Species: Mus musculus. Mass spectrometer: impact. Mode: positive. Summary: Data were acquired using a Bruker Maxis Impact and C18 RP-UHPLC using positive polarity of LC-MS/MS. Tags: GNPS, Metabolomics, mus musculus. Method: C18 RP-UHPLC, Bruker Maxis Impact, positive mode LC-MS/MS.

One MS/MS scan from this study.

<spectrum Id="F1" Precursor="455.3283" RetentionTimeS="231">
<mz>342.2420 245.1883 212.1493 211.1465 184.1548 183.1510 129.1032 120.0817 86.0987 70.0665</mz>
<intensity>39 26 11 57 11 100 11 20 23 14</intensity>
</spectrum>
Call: No annotation.
